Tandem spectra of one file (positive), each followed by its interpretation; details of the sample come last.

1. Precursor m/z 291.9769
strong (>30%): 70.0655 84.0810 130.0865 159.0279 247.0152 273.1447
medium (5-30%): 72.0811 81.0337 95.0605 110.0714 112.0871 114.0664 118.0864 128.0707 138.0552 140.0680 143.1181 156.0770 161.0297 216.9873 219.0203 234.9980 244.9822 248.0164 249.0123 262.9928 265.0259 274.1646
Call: Low-mass fragments fit 84.0810 C5H10N+, 81.0337 C5H5O+, 72.0811 C4H10N+, 70.0655 C4H8N+. It comes off at 15 s.

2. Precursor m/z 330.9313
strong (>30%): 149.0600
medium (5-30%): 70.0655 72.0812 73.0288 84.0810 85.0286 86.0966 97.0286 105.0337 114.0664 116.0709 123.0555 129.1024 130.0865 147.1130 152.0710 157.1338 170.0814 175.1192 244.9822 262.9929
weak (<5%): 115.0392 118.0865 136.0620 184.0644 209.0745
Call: Low-mass fragments fit 130.0865 C6H12NO2+, 129.1024 C6H13N2O+, 123.0555 C6H7N2O+, 116.0709 C5H10NO2+, 114.0664 C4H8N3O+, 97.0286 C5H5O2+, 86.0966 C5H12N+, 85.0286 C4H5O2+, 84.0810 C5H10N+, 73.0288 C3H5O2+, 72.0812 C4H10N+, 70.0655 C4H8N+. It comes off at 15 s.

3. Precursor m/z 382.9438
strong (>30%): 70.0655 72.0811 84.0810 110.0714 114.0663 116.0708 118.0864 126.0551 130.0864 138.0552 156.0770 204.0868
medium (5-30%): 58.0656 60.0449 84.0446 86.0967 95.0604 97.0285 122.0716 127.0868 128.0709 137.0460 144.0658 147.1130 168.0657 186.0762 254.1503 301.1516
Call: Low-mass fragments fit 168.0657 C8H10NO3+, 156.0770 C6H10N3O2+, 147.1130 C6H15N2O2+, 144.0658 C6H10NO3+, 138.0552 C7H8NO2+, 137.0460 C5H5N4O+, 130.0864 C6H12NO2+, 128.0709 C6H10NO2+, 127.0868 C6H11N2O+, 126.0551 C6H8NO2+, 122.0716 C6H8N3+, 118.0864 C5H12NO2+, 116.0708 C5H10NO2+, 114.0663 C4H8N3O+, 110.0714 C5H8N3+, 97.0285 C5H5O2+, 95.0604 C5H7N2+, 86.0967 C5H12N+, 84.0810 C5H10N+, 84.0446 C4H6NO+, 72.0811 C4H10N+, 70.0655 C4H8N+, 60.0449 C2H6NO+, 58.0656 C3H8N+. It comes off at 15 s.

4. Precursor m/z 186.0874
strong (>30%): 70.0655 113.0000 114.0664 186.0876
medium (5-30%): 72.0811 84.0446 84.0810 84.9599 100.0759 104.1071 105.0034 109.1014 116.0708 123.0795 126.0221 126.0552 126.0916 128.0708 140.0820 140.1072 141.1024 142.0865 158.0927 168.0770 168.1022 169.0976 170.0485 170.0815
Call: Best ion formula, uncertain: C7H12N3O3+. (p = 0.56). It comes off at 18 s.
Annotated peaks: 70.0655: C4H8N+; 72.0811: C4H10N+; 84.0446: C4H6NO+; 84.0810: C5H10N+; 100.0759: C5H10NO+ (loss of C2H2N2O2); 114.0664: C4H8N3O+ (loss of C3H4O2); 116.0708: C5H10NO2+ (loss of C2H2N2O); 123.0795: C6H9N3+•; 126.0552: C6H8NO2+ (loss of CH4N2O); 128.0708: C6H10NO2+ (loss of CH2N2O); 140.0820: C6H10N3O+ (loss of CH2O2); 158.0927: C6H12N3O2+ (loss of CO); 168.0770: C7H10N3O2+ (loss of H2O); 186.0876: C7H12N3O3+ (precursor)

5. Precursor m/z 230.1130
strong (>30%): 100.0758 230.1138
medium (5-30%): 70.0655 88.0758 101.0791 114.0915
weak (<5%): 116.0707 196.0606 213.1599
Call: C9H16N3O4+; most likely C9H15N3O4 as [M+H]+. No structure assigned. (p = 0.85). It comes off at 18 s.
Ranked candidates for C9H15N3O4 [M+H]+: 48% asparagylproline, NC(=O)CC(N)C(=O)N1CCCC1C(=O)O; 52% none of these
Annotated peaks: 70.0655: C4H8N+; 88.0758: C4H10NO+; 100.0758: C5H10NO+; 114.0915: C6H12NO+; 116.0707: C5H10NO2+; 230.1138: C9H16N3O4+ (precursor)

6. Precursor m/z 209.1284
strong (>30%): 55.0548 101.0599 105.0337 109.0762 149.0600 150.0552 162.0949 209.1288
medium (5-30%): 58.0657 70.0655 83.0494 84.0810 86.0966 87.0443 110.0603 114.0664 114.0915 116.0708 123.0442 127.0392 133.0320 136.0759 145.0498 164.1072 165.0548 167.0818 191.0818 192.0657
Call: Best ion formula, uncertain: C11H17N2O2+. (p = 0.61). It comes off at 22 s.
Annotated peaks: 55.0548: C4H7+; 58.0657: C3H8N+; 70.0655: C4H8N+; 83.0494: C5H7O+; 84.0810: C5H10N+; 86.0966: C5H12N+; 87.0443: C4H7O2+; 101.0599: C5H9O2+; 105.0337: C7H5O+; 109.0762: C6H9N2+; 110.0603: C6H8NO+ (loss of C5H9NO); 114.0915: C6H12NO+ (loss of C5H5NO); 116.0708: C5H10NO2+ (loss of C6H7N); 123.0442: C7H7O2+ (loss of C4H10N2); 136.0759: C8H10NO+ (loss of C3H7NO); 149.0600: C9H9O2+ (loss of C2H8N2); 150.0552: C8H8NO2+ (loss of C3H9N); 164.1072: C10H14NO+ (loss of CH3NO); 167.0818: C8H11N2O2+ (loss of C3H6); 209.1288: C11H17N2O2+ (precursor)

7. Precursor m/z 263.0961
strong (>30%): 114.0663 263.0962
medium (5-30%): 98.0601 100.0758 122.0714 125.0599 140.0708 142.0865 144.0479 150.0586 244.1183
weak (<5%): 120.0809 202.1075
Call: Low-mass fragments fit 125.0599 C7H9O2+, 122.0714 C6H8N3+, 98.0601 C5H8NO+. Tentative formulas, best first: C12H15N4OS+ (score 0.21, explains 56%). It comes off at 29 s.

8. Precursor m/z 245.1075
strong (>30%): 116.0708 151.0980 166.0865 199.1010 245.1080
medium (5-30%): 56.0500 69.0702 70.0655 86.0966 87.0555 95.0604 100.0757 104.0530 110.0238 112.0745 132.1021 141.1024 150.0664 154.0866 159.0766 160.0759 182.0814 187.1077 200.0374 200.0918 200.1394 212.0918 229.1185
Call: Mass differences fit CH2O2 to 199.1010. Low-mass fragments fit 166.0865 C9H12NO2+, 154.0866 C8H12NO2+, 151.0980 C7H11N4+, 141.1024 C7H13N2O+, 132.1021 C6H14NO2+, 116.0708 C5H10NO2+, 110.0238 C5H4NO2+, 100.0757 C5H10NO+, 95.0604 C5H7N2+, 87.0555 C3H7N2O+, 86.0966 C5H12N+, 70.0655 C4H8N+, 56.0500 C3H6N+. Tentative formulas, best first: C9H17N4O2S+ (score 0.16, explains 77%). It comes off at 35 s.

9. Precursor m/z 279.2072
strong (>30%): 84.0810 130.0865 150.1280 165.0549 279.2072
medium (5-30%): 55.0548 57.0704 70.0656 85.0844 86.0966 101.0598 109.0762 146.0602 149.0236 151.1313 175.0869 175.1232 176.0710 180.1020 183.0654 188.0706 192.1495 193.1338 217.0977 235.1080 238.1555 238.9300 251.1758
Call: Low-mass fragments fit 150.1280 C10H16N+, 130.0865 C6H12NO2+, 109.0762 C6H9N2+, 101.0598 C5H9O2+, 86.0966 C5H12N+, 84.0810 C5H10N+, 70.0656 C4H8N+, 57.0704 C4H9+, 55.0548 C4H7+. It comes off at 59 s.

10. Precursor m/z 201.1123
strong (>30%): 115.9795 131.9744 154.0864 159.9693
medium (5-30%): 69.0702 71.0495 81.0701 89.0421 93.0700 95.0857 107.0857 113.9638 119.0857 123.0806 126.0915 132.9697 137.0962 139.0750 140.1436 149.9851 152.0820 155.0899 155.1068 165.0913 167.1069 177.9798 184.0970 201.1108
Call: Best ion formula, uncertain: C10H17O4+. Much of the strong signal is not assigned to this ion. It comes off at 63 s.

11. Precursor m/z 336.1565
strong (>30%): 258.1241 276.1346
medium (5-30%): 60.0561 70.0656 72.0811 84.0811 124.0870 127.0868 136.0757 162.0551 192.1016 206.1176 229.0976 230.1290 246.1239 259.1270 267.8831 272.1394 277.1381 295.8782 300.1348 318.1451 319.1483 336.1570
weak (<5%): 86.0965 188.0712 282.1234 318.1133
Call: Best ion formula, uncertain: C16H22N3O5+. (p = 0.74). It comes off at 69 s.
Annotated peaks: 70.0656: C4H8N+; 72.0811: C4H10N+; 84.0811: C5H10N+; 86.0965: C5H12N+; 124.0870: C6H10N3+; 127.0868: C6H11N2O+; 136.0757: C8H10NO+; 162.0551: C9H8NO2+; 188.0712: C11H10NO2+; 192.1016: C11H14NO2+; 206.1176: C12H16NO2+; 229.0976: C13H13N2O2+; 230.1290: C13H16N3O+; 246.1239: C13H16N3O2+ (loss of C3H6O3); 258.1241: C14H16N3O2+ (loss of C2H6O3); 272.1394: C15H18N3O2+ (loss of CH2O2 + H2O); 276.1346: C14H18N3O3+ (loss of C2H4O2); 282.1234: C16H16N3O2+ (loss of 3 H2O); 300.1348: C16H18N3O3+ (loss of 2 H2O); 318.1451: C16H20N3O4+ (loss of H2O); 336.1570: C16H22N3O5+ (precursor)

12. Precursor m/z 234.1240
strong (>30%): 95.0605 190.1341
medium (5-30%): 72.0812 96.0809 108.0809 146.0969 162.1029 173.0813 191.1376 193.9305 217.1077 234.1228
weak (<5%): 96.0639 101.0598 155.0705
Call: C12H16N3O2+; most likely C12H15N3O2 as [M+H]+. No structure assigned. (p = 0.75). It comes off at 70 s.
Ranked candidates for C12H15N3O2 [M+H]+: 36% Cc1ccc(C)n1C(Cc1cnc[nH]1)C(=O)O; 64% none of these
Annotated peaks: 72.0812: C4H10N+; 95.0605: C5H7N2+; 96.0809: C6H10N+; 101.0598: C5H9O2+; 108.0809: C7H10N+; 146.0969: C10H12N+ (loss of C2H4N2O2); 162.1029: C9H12N3+ (loss of C3H4O2); 190.1341: C11H16N3+ (loss of CO2); 234.1228: C12H16N3O2+ (precursor)

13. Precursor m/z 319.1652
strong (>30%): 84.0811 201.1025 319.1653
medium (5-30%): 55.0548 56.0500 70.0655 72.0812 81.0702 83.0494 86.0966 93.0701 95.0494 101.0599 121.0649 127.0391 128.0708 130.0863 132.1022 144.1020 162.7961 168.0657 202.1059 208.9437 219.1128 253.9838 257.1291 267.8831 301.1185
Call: Best ion formula, uncertain: C17H23N2O4+. Another ion of the same compound would help confirm this. (p = 0.63). It comes off at 72 s.
Annotated peaks: 55.0548: C4H7+; 56.0500: C3H6N+; 70.0655: C4H8N+; 72.0812: C4H10N+; 81.0702: C6H9+; 83.0494: C5H7O+; 84.0811: C5H10N+; 86.0966: C5H12N+; 93.0701: C7H9+; 95.0494: C6H7O+; 101.0599: C5H9O2+; 121.0649: C8H9O+; 127.0391: C6H7O3+; 128.0708: C6H10NO2+; 130.0863: C6H12NO2+; 132.1022: C6H14NO2+; 144.1020: C7H14NO2+; 168.0657: C8H10NO3+; 201.1025: C12H13N2O+; 219.1128: C12H15N2O2+; 257.1291: C15H17N2O2+ (loss of C2H6O2); 319.1653: C17H23N2O4+ (precursor)

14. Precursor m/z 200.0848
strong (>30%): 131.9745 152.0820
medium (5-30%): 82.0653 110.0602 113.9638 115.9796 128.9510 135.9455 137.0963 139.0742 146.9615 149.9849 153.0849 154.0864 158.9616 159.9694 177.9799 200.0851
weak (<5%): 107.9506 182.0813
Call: C8H14N3OS+; most likely C8H13N3OS as [M+H]+. No structure assigned. (p = 0.84). It comes off at 75 s.
Annotated peaks: 82.0653: C5H8N+; 110.0602: C6H8NO+ (loss of C2H6N2S); 152.0820: C7H10N3O+ (loss of CH4S); 200.0851: C8H14N3OS+ (precursor)

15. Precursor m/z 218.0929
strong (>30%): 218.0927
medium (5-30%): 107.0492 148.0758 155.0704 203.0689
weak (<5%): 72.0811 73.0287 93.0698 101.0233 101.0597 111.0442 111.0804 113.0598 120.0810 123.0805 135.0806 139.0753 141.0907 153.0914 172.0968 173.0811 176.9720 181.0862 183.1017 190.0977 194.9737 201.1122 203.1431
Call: Mass differences fit CO to 190.0977. Low-mass fragments fit 155.0704 C8H11O3+, 153.0914 C9H13O2+, 141.0907 C8H13O2+, 135.0806 C9H11O+, 123.0805 C8H11O+, 120.0810 C8H10N+, 113.0598 C6H9O2+, 111.0804 C7H11O+, 111.0442 C6H7O2+, 107.0492 C7H7O+, 101.0597 C5H9O2+, 93.0698 C7H9+, 73.0287 C3H5O2+, 72.0811 C4H10N+. It comes off at 82 s.

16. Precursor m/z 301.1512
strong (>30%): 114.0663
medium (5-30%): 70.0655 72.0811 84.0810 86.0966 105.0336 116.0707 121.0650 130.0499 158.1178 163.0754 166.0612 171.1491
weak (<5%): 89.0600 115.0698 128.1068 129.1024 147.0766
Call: C12H21N4O5+; most likely C12H20N4O5 as [M+H]+. No structure assigned. (p = 0.81). It comes off at 86 s.
Annotated peaks: 70.0655: C4H8N+; 72.0811: C4H10N+; 84.0810: C5H10N+; 86.0966: C5H12N+; 89.0600: C4H9O2+; 105.0336: C7H5O+; 114.0663: C4H8N3O+; 121.0650: C8H9O+; 128.1068: C7H14NO+; 129.1024: C6H13N2O+; 130.0499: C5H8NO3+; 147.0766: C5H11N2O3+; 158.1178: C8H16NO2+; 163.0754: C10H11O2+; 166.0612: C7H8N3O2+; 171.1491: C9H19N2O+

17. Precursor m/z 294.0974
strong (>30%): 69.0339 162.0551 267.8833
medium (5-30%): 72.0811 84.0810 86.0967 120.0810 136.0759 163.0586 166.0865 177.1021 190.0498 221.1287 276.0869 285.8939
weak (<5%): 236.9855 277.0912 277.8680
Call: C14H16NO6+; most likely C14H15NO6 as [M+H]+. No structure assigned. (p = 0.71). It comes off at 87 s.
Annotated peaks: 69.0339: C4H5O+; 72.0811: C4H10N+; 84.0810: C5H10N+; 120.0810: C8H10N+; 136.0759: C8H10NO+; 162.0551: C9H8NO2+; 166.0865: C9H12NO2+; 190.0498: C10H8NO3+; 276.0869: C14H14NO5+ (loss of H2O)

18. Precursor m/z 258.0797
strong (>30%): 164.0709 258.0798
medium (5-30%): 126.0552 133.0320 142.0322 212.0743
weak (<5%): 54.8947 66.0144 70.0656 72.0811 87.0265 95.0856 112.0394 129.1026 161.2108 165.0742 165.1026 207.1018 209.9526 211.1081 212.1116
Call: C11H16NO4S+; most likely C11H15NO4S as [M+H]+. No structure assigned. Likely class: Carboxylic acids and derivatives. (p = 0.85). It comes off at 90 s.
Annotated peaks: 70.0656: C4H8N+; 72.0811: C4H10N+; 87.0265: C4H7S+; 95.0856: C7H11+; 112.0394: C5H6NO2+; 126.0552: C6H8NO2+; 133.0320: C5H9O2S+; 142.0322: C6H8NOS+; 164.0709: C9H10NO2+ (loss of C2H6O2S); 212.0743: C10H14NO2S+ (loss of CH2O2); 258.0798: C11H16NO4S+ (precursor)

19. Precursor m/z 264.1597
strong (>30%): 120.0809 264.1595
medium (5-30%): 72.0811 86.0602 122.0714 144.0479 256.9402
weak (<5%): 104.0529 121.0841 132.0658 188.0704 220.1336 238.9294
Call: Best ion formula, uncertain: C15H22NO3+. Another ion of the same compound would help confirm this. (p = 0.78). It comes off at 97 s.
Annotated peaks: 72.0811: C4H10N+; 86.0602: C4H8NO+; 120.0809: C8H10N+; 132.0658: C5H10NO3+; 220.1336: C13H18NO2+ (loss of C2H4O); 264.1595: C15H22NO3+ (precursor)

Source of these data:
Organism: Mus musculus
Acquired on: Q Exactive
Sample metadata: material: feces; method: C18 positive mode DDA Q Exactive
Title: Maternal Infant Mouse Antibiotics
